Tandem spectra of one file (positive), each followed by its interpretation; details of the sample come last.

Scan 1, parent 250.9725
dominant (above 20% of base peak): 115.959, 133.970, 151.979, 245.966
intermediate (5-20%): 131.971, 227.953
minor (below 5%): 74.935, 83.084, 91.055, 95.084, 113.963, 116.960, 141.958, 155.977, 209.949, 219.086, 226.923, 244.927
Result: Reads as inorganic or metal-containing ion. Observed at 12.8 min.

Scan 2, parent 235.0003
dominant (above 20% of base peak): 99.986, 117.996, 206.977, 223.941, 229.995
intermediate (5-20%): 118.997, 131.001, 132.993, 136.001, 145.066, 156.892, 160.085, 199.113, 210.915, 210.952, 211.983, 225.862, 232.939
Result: Reads as inorganic or metal-containing ion. This scan alone may not settle the call. Observed at 12.6 min.

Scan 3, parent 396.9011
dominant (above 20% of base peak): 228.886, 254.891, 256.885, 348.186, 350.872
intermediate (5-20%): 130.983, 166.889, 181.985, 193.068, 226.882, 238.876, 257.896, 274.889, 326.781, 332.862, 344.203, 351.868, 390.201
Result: Reads as inorganic or metal-containing ion. Observed at 12.8 min.

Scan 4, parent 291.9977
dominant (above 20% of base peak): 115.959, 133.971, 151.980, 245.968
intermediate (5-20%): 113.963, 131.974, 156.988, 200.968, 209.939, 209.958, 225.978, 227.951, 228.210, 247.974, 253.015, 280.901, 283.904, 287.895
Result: Reads as inorganic or metal-containing ion. Observed at 12.9 min.

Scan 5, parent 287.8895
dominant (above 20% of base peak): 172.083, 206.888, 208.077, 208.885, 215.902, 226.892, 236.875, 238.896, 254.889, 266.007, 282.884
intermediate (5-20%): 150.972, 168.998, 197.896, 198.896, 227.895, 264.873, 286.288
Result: Reads as inorganic or metal-containing ion. Observed at 12.7 min.

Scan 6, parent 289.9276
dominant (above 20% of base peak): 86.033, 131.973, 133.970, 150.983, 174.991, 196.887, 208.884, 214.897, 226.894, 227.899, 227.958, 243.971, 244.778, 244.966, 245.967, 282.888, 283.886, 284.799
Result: Reads as inorganic or metal-containing ion. Observed at 12.8 min.

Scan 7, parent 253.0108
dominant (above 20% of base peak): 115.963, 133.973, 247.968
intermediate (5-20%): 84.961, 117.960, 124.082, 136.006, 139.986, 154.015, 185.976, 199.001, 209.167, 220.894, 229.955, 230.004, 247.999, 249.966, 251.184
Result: Reads as inorganic or metal-containing ion. Observed at 12.5 min.

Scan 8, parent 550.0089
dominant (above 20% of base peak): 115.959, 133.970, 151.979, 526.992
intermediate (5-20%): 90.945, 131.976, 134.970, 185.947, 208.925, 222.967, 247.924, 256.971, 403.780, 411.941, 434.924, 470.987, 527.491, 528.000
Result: Reads as inorganic or metal-containing ion. Observed at 12.7 min.

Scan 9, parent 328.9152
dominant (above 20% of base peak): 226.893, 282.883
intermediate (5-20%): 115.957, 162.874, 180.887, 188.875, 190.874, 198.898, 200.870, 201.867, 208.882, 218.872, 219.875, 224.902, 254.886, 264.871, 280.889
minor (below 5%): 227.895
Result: Reads as inorganic or metal-containing ion. Observed at 12.7 min.

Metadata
Organism: Homo sapiens
Acquired on: maXis
Material: feces (swab extract)
Method: RP C18 LC-MS/MS positive, maXis qTOF
Extract: 90% ethanol
Dataset: AMG 500 antibiotics 09222016
Repository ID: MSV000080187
